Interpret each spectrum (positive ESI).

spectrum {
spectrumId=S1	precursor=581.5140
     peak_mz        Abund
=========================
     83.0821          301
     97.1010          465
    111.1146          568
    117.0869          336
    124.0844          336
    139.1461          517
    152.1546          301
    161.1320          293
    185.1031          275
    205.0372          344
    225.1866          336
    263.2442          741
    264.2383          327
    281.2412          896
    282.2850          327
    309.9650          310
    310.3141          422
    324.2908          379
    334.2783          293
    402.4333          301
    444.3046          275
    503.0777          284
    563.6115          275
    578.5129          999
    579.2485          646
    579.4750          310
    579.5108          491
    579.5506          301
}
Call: Ion formula C36H69O5+; adduct and structure open. A better scan would help confirm this. Elutes at 9.3 min.

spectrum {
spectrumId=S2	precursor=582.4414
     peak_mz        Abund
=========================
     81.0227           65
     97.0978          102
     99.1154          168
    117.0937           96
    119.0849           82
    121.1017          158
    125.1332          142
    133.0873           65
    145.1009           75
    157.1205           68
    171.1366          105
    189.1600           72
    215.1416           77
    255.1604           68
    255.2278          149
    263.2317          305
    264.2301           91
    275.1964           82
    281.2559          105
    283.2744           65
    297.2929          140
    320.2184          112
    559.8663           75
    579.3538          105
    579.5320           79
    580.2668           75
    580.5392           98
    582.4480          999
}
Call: Small ions: 145.1009 C11H13+, 119.0849 C9H11+, 99.1154 C7H15+. Elutes at 9.3 min.

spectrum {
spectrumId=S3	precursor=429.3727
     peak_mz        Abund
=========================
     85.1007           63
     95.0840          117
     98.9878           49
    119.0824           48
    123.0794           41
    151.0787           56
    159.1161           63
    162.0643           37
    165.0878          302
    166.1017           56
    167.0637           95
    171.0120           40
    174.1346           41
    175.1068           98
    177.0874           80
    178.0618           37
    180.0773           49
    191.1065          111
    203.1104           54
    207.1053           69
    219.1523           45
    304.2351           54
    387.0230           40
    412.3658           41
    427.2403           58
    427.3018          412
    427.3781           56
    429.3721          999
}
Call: Tentative composition C29H49O2+. Elutes at 9.1 min.

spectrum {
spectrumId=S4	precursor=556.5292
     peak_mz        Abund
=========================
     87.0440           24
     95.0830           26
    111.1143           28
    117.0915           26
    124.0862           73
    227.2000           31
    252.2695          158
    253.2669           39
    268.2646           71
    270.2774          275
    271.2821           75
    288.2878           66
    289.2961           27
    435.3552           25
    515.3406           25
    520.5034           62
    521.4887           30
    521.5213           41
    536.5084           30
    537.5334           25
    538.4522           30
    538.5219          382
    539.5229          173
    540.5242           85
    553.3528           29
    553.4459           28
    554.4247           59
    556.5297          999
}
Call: Ion formula C34H70NO4+; adduct and structure open. A better scan would help confirm this. Elutes at 9.3 min.

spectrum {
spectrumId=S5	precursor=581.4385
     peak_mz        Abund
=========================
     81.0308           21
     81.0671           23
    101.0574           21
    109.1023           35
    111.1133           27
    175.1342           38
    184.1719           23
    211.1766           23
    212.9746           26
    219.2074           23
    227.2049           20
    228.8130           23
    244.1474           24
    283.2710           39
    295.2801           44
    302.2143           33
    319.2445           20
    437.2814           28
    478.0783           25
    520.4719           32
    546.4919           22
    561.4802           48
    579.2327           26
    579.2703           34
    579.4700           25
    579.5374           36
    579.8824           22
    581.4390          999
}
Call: Tentative composition C32H62NaO7+. This ion alone may not settle the call. Elutes at 9.2 min.

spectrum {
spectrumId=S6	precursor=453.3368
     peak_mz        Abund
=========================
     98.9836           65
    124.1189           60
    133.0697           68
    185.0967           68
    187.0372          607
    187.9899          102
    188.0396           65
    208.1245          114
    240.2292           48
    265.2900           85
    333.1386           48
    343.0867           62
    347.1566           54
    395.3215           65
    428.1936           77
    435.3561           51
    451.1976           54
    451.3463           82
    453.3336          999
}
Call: Tentative composition C30H45O3+. Elutes at 9.2 min.

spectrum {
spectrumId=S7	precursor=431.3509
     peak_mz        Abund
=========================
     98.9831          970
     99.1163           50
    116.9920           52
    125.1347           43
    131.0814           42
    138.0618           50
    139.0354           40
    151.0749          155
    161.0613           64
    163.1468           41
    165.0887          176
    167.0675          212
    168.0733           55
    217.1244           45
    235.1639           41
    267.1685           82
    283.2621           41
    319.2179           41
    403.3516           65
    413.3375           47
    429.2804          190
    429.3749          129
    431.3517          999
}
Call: Tentative composition C28H47O3+. A better scan would help confirm this. Some main peaks are unassigned, so the spectrum may be mixed. Elutes at 9.2 min.

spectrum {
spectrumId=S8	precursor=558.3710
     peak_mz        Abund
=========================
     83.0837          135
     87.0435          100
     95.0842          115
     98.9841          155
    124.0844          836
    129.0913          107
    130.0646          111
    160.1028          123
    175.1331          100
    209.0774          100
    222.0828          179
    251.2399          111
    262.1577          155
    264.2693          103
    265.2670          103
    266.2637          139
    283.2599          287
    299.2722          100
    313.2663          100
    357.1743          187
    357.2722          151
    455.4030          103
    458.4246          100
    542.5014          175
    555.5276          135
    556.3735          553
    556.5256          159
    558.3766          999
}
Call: Small ions: 130.0646 C9H8N+, 95.0842 C7H11+, 87.0435 C4H7O2+. Elutes at 9.2 min.

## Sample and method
Organism or sample type: Homo sapiens
Instrument: maXis impact HD
Study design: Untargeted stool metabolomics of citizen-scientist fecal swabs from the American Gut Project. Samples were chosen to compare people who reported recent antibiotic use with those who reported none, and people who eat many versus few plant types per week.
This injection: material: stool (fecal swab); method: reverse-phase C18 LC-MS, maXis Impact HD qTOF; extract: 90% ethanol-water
Dataset: American Gut Phase 1 - Metabolomics
